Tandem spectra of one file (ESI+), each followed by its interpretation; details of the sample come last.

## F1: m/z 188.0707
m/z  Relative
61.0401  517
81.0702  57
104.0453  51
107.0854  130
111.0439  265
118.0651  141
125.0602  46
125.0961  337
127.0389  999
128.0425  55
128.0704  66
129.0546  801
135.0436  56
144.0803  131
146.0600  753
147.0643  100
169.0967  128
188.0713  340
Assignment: Tentative composition C11H10NO2+. Much of the strong signal is not assigned to this ion. Retention time: 53 s.

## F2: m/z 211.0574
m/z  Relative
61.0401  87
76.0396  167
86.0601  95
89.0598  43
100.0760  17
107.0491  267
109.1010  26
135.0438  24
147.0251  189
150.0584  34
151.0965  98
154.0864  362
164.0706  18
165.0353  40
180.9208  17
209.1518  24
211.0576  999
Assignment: Ion formula C8H12NaO5+; adduct and structure open. Another ion of the same compound would help confirm this. Retention time: 53 s.

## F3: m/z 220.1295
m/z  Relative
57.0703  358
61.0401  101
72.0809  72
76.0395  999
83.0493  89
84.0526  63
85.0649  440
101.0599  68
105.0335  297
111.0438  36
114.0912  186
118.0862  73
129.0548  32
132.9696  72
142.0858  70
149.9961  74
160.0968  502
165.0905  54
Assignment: Formula candidates: C8H18N3O4+ (86% of fragment height). By mass alone: 160.0968 C7H14NO3+, 118.0862 C5H12NO2+, 114.0912 C6H12NO+, 101.0599 C5H9O2+, 85.0649 C5H9O+, 83.0493 C5H7O+, 76.0395 C2H6NO2+, 72.0809 C4H10N+, 57.0703 C4H9+. Retention time: 53 s.

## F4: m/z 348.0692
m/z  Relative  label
97.0284  160  C5H5O2+
148.0035  89
172.0369  999  C8H7NNaO2+ (C6H8O6 lost)
173.0400  108
228.0266  58  C10H7NNaO4+ (C4H8O4 lost)
348.0692  343  precursor
Assignment: C14H15NNaO8+; most likely C14H15NO8 as [M+Na]+. No structure assigned. Class: Organooxygen compounds. Retention time: 54 s.
Chance of each structure for C14H15NO8 [M+Na]+: Dihyroxy-1H-indole glucuronide I, O=C(O)C1OC(Oc2cc3[nH]ccc3cc2O)C(O)C(O)C1O: 0.05; O=C(O)C1OC(OC2C=NOc3ccccc32)C(O)C(O)C1O (in silico): 0.05; none of these: 0.90

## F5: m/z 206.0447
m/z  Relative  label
129.0545  85
146.0600  158
178.0498  787  C9H8NO3+ (CO lost)
179.0532  90
188.0704  239
189.0743  54
206.0447  999  precursor
Assignment: Likely xanthurenic acid, O=C(O)c1cc(O)c2cccc(O)c2n1 (C10H7NO4, [M+H]+). Class: Quinolines and derivatives. Retention time: 58 s.
Chance of each structure for C10H7NO4 [M+H]+: xanthurenic acid, O=C(O)c1cc(O)c2cccc(O)c2n1: 0.75; none of these: 0.25

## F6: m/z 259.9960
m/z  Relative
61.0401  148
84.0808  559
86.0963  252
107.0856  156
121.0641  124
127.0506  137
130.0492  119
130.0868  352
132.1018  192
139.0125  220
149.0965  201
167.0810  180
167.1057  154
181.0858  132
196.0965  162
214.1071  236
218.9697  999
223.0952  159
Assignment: Not annotated. Retention time: 58 s.

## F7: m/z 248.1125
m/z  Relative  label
61.0400  490
84.0446  101  C4H6NO+ (C6H12O5 lost)
102.0548  114  C4H8NO2+ (C6H10O4 lost)
111.0439  41  C6H7O2+ (C4H11NO4 lost)
124.0869  45
129.0546  341  C6H9O3+ (C4H9NO3 lost)
130.0499  368  C5H8NO3+ (C5H10O3 lost)
146.0598  91  C9H8NO+ (CH10O5 lost)
147.0248  41
148.0604  115  C5H10NO4+ (C5H8O2 lost)
171.0648  157  C8H11O4+ (C2H7NO2 lost)
177.9671  36
178.0500  305  C9H8NO3+ (CH10O3 lost)
189.0478  32
189.0747  208  C8H13O5+ (C2H5NO lost)
206.0447  999
207.0479  152
230.1392  31
Assignment: Tentative composition C10H18NO6+. Class: Carboxylic acids and derivatives. Retention time: 59 s.
Chance of each structure for C10H17NO6 [M+H]+: 2-[(2-methylpropan-2-yl)oxycarbonylamino]pentanedioic acid, CC(C)(C)OC(=O)NC(CCC(=O)O)C(=O)O: 0.10; O=C(O)CCC(NC(=O)CCCCO)C(=O)O (in silico): 0.04; 2-(4-methoxybutanoylamino)pentanedioic acid, COCCCC(=O)NC(CCC(=O)O)C(=O)O: 0.03; none of these: 0.83

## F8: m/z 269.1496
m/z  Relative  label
76.0395  223  C2H6NO2+ (C11H15NO2 lost)
84.0809  39
107.0490  105  C7H7O+ (C6H14N2O3 lost)
115.0502  264  C4H7N2O2+ (C9H14O2 lost)
125.0960  43  C8H13O+ (C5H8N2O3 lost)
126.0218  422
135.0550  40  C7H7N2O+ (C6H14O3 lost)
138.0909  47  C8H12NO+ (C5H9NO3 lost)
155.1179  430  C8H15N2O+ (C5H6O3 lost)
164.1068  55  C10H14NO+ (C3H7NO3 lost)
181.0608  44  C8H9N2O3+ (C5H12O lost)
183.1127  999  C9H15N2O2+ (C4H6O2 lost)
210.0757  132  C10H12NO4+ (C3H9N lost)
211.1082  109  C10H15N2O3+ (C3H6O lost)
227.1391  104  C11H19N2O3+ (C2H2O lost)
229.1188  213  C10H17N2O4+ (C3H4 lost)
250.1110  152
269.1482  433  precursor
Assignment: Tentative composition C13H21N2O4+. A better scan would help confirm this. Retention time: 59 s.
Chance of each structure for C13H20N2O4 [M+H]+: CC(=O)NC(CCCCNCc1ccco1)C(=O)O: 0.22; none of these: 0.78

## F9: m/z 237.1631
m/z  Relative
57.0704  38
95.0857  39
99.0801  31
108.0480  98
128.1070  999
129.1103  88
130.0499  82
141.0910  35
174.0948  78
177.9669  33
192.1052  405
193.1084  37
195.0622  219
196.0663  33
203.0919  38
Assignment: Formula candidates: C10H25N2O2S+ (53% of fragment height). Losses from the precursor: C2H7N to 192.1052. Retention time: 60 s.

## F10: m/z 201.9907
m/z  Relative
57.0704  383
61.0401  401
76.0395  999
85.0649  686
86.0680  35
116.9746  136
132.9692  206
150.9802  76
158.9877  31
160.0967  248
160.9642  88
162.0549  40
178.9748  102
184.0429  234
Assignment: Likely inorganic or metal-containing ion. A better scan would help confirm this. Retention time: 61 s.

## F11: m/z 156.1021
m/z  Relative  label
61.0401  34
70.0655  33
88.0757  35
111.0916  31
112.0755  35
113.1071  32
114.0662  500
114.0914  999  C6H12NO+ (C2H2O lost)
115.0948  90
116.0705  428  C5H10NO2+ (C3H4 lost)
156.1020  340  precursor
Assignment: Tentative composition C8H14NO2+. Retention time: 63 s.

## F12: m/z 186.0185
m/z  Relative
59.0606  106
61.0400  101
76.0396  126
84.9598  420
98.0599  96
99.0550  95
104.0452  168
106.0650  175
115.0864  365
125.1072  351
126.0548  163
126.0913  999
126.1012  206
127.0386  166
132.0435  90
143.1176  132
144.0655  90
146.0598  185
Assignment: By mass alone: 76.0396 C2H6NO2+. Retention time: 64 s.

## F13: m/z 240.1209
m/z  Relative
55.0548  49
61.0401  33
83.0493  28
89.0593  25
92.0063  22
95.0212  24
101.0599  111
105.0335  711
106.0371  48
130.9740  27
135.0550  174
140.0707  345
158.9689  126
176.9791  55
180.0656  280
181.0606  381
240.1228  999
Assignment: By mass alone: 101.0599 C5H9O2+, 55.0548 C4H7+. Retention time: 65 s.

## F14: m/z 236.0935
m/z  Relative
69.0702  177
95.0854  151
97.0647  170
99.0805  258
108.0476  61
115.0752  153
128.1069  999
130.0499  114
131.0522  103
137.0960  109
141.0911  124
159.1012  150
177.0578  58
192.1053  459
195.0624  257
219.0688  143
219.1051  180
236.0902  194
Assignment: By mass alone: 141.0911 C8H13O2+, 137.0960 C9H13O+, 130.0499 C5H8NO3+, 128.1069 C7H14NO+, 115.0752 C6H11O2+, 99.0805 C6H11O+, 97.0647 C6H9O+, 95.0854 C7H11+, 69.0702 C5H9+. Retention time: 65 s.

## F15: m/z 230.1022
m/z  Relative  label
72.0811  273  C4H10N+ (C6H6O5 lost)
76.0395  444  C2H6NO2+ (C8H10O3 lost)
81.0700  367  C6H9+ (C4H7NO5 lost)
85.0649  154  C5H9O+ (C5H7NO4 lost)
109.0648  670  C7H9O+ (C3H7NO4 lost)
127.0754  417  C7H11O2+ (C3H5NO3 lost)
137.0598  960  C8H9O2+ (C2H7NO3 lost)
138.0631  112
138.0910  88  C8H12NO+ (C2H4O4 lost)
147.0252  152
155.0702  322  C8H11O3+ (C2H5NO2 lost)
158.9880  129
166.0863  245  C9H12NO2+ (CH2O2 + H2O lost)
173.0804  110  C8H13O4+ (C2H3NO lost)
184.0969  999  C9H14NO3+ (CH2O2 lost)
185.0999  107
201.0098  99
212.0914  420  C10H14NO4+ (H2O lost)
Assignment: A weak lead: FA 8:2;O2 amide of glycine, C10H15NO5, [M+H]+. Retention time: 66 s.

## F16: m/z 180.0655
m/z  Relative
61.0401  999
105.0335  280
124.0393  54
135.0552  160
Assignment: Tentative composition C9H10NO3+. Possibly formed in the source. Much of the strong signal is not assigned to this ion. Retention time: 67 s.

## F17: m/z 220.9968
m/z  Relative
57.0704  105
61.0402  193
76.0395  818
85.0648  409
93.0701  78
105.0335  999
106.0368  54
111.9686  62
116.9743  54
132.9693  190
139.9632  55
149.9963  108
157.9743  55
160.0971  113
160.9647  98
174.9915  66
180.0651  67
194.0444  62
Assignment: Probably not a sample metabolite as such: iron adduct ion, FeC3H9N4O4+. A better scan would help confirm this. Retention time: 67 s.

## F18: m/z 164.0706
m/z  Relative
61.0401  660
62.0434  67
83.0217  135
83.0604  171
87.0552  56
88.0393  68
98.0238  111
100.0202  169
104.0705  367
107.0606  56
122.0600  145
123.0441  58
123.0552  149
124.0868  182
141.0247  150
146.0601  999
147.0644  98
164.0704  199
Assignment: Ion formula C9H10NO2+; adduct and structure open. Retention time: 68 s.

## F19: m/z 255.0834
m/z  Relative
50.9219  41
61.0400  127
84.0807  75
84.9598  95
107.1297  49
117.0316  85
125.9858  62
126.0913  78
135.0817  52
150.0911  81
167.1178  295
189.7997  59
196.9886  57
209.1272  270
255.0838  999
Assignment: By mass alone: 150.0911 C9H12NO+, 84.0807 C5H10N+. Retention time: 71 s.

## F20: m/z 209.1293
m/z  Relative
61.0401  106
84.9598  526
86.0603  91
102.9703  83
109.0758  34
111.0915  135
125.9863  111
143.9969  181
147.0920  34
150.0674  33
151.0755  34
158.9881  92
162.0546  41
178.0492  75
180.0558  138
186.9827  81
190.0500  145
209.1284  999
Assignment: By mass alone: 147.0920 C9H11N2+, 111.0915 C6H11N2+, 109.0758 C6H9N2+, 86.0603 C4H8NO+. Retention time: 72 s.

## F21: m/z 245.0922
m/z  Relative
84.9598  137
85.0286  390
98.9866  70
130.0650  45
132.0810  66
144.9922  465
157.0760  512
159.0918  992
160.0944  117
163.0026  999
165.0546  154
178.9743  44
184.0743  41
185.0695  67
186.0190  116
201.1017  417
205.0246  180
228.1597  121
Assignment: Losses from the precursor: CO2 to 201.1017, C3H9N to 186.0190, C3H2O3 to 159.0918. By mass alone: 159.0918 C10H11N2+, 157.0760 C10H9N2+, 132.0810 C9H10N+, 85.0286 C4H5O2+. Retention time: 73 s.

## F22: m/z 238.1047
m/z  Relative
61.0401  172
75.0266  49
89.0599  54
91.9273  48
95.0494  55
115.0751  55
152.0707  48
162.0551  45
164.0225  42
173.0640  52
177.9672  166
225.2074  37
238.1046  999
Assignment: Ion formula C10H17NNaO4+; adduct and structure open. Another ion of the same compound would help confirm this. Retention time: 73 s.

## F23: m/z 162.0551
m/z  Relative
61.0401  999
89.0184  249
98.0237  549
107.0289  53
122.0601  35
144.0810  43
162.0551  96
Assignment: Ion formula C9H8NO2+; adduct and structure open. Another ion of the same compound would help confirm this. Much of the strong signal is not assigned to this ion. Retention time: 74 s.

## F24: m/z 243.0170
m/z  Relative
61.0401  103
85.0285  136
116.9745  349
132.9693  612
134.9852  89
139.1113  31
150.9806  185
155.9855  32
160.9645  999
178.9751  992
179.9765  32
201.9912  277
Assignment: Likely inorganic or metal-containing ion. Retention time: 75 s.

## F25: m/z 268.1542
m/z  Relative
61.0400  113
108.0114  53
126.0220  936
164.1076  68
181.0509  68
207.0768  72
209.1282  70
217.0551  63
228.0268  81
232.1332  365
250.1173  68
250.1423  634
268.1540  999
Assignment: Tentative composition C14H22NO4+. A better scan would help confirm this. Retention time: 76 s.

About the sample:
Sample origin: Rattus norvegicus
MS platform: Q Exactive
Preparation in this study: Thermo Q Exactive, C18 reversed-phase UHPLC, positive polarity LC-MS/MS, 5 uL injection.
Method: C18 RP-UHPLC, Q Exactive, positive mode
Material: urine
Accession: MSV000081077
